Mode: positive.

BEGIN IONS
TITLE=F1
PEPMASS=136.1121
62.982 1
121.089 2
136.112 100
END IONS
The ion is C9H14N+. A better scan would help confirm this. tR 16.1 min. Collision energy 35.
Assigned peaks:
121.089 = C8H11N+•
136.112 = C9H14N+ (precursor)

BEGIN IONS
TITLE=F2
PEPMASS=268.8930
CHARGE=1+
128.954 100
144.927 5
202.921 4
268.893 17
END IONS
Likely inorganic or metal-containing ion. tR 16.2 min. Collision energy 35.

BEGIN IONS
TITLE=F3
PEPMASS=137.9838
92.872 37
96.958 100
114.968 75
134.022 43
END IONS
Likely inorganic or metal-containing ion. tR 16.3 min. Collision energy 35.

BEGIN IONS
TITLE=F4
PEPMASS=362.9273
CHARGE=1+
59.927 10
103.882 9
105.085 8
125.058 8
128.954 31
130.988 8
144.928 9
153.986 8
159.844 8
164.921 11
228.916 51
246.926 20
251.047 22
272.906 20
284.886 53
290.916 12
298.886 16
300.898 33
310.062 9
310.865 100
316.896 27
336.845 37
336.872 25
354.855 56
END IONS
Likely inorganic or metal-containing ion. tR 16.4 min. Collision energy 35.

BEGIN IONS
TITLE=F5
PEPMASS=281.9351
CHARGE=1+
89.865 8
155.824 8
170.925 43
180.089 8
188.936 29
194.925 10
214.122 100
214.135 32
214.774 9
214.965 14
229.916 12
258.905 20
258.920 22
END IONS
Likely inorganic or metal-containing ion. The spectrum may be mixed. tR 16.4 min. Collision energy 35.

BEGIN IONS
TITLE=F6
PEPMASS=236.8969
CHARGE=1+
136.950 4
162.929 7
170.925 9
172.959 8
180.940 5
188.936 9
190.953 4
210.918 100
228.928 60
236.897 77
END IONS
Likely inorganic or metal-containing ion. The spectrum may be mixed. tR 16.4 min. Collision energy 35.

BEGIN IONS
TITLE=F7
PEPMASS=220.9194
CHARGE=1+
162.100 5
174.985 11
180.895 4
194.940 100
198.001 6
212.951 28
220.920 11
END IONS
Likely inorganic or metal-containing ion. tR 16.5 min. Collision energy 35.

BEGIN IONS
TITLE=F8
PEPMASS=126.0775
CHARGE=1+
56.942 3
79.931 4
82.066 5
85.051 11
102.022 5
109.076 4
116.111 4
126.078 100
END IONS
Best ion formula, uncertain: C4H8N5+. tR 16.5 min. Collision energy 35.

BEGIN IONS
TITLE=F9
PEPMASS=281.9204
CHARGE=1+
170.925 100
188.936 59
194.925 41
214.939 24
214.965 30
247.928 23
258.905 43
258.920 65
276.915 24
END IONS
Likely inorganic or metal-containing ion. The spectrum may be mixed. tR 16.5 min. Collision energy 35.

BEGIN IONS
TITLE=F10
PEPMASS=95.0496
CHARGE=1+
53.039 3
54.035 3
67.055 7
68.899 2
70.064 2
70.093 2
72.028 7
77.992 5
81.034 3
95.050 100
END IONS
Losses from the precursor: CO to 67.055, C2H2O to 53.039. Fragments with one fitting formula: 81.034 C5H5O+, 67.055 C5H7+. tR 16.5 min. Collision energy 35.

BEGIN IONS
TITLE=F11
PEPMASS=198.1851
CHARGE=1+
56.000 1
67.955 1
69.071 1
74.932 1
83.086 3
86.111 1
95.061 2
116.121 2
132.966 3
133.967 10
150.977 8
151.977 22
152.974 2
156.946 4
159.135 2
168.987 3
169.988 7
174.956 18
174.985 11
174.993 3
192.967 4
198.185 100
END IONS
Likely inorganic or metal-containing ion. The spectrum may be mixed. tR 16.5 min. Collision energy 35.

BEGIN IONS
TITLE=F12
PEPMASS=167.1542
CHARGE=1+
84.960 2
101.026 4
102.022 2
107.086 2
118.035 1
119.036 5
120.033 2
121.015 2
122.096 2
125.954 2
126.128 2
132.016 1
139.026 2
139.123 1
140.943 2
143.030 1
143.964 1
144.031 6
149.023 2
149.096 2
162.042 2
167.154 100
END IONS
Best ion formula, uncertain: C10H19N2+. The call may need more than this one scan. tR 16.7 min. Collision energy 35.

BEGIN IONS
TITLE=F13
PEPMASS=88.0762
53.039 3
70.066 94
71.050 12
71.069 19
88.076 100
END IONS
Losses from the precursor: NH3 to 71.050, H2O to 70.066. tR 16.8 min. Collision energy 35.

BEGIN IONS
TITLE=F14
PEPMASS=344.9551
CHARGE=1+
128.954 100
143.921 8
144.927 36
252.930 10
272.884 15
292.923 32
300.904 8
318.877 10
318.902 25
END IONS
Likely inorganic or metal-containing ion. tR 16.8 min. Collision energy 35.

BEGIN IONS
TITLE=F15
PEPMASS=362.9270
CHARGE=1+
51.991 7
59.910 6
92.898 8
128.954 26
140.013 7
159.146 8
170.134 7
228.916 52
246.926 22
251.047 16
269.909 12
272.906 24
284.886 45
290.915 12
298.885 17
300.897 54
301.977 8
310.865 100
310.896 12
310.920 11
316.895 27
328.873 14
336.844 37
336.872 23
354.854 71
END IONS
Likely inorganic or metal-containing ion. tR 16.9 min. Collision energy 35.

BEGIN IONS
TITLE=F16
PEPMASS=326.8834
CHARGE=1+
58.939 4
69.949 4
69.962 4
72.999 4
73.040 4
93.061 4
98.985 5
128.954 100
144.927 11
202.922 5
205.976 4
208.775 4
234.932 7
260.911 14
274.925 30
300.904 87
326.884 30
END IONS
Likely inorganic or metal-containing ion. tR 17.2 min. Collision energy 35.

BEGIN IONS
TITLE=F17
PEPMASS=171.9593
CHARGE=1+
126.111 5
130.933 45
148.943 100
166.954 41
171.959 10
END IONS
Likely inorganic or metal-containing ion. tR 17.2 min. Collision energy 35.

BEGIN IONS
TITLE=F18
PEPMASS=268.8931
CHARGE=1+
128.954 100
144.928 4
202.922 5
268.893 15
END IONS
Likely inorganic or metal-containing ion. tR 17.3 min. Collision energy 35.

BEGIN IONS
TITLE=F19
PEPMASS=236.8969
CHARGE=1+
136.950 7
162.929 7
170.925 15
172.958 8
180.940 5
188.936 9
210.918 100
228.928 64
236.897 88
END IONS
Likely inorganic or metal-containing ion. tR 17.4 min. Collision energy 35.

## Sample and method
MS platform: Q Exactive
Study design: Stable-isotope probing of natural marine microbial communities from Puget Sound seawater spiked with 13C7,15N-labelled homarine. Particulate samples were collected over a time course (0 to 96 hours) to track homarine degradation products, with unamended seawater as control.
This injection: run type: blank; method: HILIC positive mode DDA
Project: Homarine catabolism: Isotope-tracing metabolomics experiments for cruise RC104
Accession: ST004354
